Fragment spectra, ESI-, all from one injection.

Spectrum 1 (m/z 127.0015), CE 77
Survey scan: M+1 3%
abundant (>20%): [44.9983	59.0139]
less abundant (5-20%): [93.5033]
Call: Probably not a sample metabolite as such: salt cluster ion, C3H4O4Na-. Observed at 642 s.

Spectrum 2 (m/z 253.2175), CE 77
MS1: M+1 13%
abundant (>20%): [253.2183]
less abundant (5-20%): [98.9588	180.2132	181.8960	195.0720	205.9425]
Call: Ion formula C16H29O2-; adduct and structure open. Observed at 642 s.

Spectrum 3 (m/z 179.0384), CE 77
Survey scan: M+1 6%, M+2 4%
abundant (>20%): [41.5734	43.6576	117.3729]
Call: Best ion formula, uncertain: C6H11O4S-. This scan alone may not settle the call. Some main peaks are unassigned, so the spectrum may be mixed. Observed at 642 s.

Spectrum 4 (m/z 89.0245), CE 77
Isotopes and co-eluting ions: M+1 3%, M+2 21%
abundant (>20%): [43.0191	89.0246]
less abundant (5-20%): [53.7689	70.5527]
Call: Ion formula C3H5O3-; adduct and structure open. This scan alone may not settle the call. Observed at 642 s.
Annotated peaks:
89.0246 precursor
43.0191 C2H3O- loss of CH2O2

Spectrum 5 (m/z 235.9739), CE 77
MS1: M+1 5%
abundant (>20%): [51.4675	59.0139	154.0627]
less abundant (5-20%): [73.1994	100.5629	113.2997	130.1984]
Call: Likely inorganic or metal-containing ion. This scan alone may not settle the call. Observed at 643 s.

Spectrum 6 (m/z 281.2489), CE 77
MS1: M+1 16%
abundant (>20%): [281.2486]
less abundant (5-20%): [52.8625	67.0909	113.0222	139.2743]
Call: Ion formula C18H33O2-; adduct and structure open. This scan alone may not settle the call. Observed at 644 s.

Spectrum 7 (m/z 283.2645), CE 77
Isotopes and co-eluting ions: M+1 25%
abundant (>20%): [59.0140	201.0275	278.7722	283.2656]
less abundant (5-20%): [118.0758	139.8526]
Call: Ion C18H35O2-, likely [M-H]- of C18H36O2; structure open. Observed at 644 s.

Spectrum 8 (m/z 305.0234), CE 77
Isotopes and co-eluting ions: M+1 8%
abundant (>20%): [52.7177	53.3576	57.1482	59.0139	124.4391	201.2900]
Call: Probably not a sample metabolite as such: salt cluster ion, C8H12O8Na3-. This scan alone may not settle the call. Observed at 644 s.

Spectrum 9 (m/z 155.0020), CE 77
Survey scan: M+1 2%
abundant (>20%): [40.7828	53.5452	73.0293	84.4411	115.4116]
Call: Best ion formula, uncertain: C3H7O5S-. This scan alone may not settle the call. Some main peaks are unassigned, so the spectrum may be mixed. Observed at 645 s.

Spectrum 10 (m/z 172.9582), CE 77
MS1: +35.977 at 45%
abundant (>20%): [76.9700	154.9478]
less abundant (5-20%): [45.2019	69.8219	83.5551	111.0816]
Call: Likely inorganic or metal-containing ion. Observed at 645 s.

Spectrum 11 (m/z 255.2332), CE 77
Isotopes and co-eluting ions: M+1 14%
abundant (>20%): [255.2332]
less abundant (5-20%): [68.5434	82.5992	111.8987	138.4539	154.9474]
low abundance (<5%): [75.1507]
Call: Ion formula C16H31O2-; adduct and structure open. This scan alone may not settle the call. Observed at 645 s.

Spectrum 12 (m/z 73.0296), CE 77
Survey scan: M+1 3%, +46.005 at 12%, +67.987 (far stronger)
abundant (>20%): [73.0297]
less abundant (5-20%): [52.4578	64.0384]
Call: Ion formula C3H5O2-; adduct and structure open. This scan alone may not settle the call. Observed at 645 s.

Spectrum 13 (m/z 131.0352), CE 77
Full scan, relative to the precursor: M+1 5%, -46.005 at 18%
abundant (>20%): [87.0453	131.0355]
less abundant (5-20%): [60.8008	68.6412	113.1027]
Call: Ion formula C5H7O4-; adduct and structure open. This scan alone may not settle the call. Observed at 645 s.
Annotated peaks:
131.0355 precursor
87.0453 C4H7O2- loss of CO2

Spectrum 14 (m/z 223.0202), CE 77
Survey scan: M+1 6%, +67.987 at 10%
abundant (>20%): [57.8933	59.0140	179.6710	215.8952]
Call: Probably not a sample metabolite as such: salt cluster ion, C6H9O6Na2-. This scan alone may not settle the call. Observed at 645 s.

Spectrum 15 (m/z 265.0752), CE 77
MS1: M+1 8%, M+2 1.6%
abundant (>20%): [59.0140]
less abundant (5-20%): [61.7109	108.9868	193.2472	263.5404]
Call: Ion C10H17O6S-, likely [M-H]- of C10H18O6S; structure open. This scan alone may not settle the call. Observed at 646 s.
Annotated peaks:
59.0140 C2H3O2-

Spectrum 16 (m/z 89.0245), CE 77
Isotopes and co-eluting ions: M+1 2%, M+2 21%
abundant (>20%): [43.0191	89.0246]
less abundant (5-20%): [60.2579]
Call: Ion formula C3H5O3-; adduct and structure open. This scan alone may not settle the call. Observed at 646 s.
Annotated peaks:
89.0246 precursor
43.0191 C2H3O- loss of CH2O2

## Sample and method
Source: Escherichia coli
Mass spectrometer: Thermo Orbitrap Exploris 240
Preparation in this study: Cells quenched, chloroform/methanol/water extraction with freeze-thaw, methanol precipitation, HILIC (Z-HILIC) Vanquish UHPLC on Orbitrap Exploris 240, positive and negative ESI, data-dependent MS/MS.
Run details: time: 2 h; material: bacterial cell pellet; dose: 4x MIC; strain: clinical isolate
Title: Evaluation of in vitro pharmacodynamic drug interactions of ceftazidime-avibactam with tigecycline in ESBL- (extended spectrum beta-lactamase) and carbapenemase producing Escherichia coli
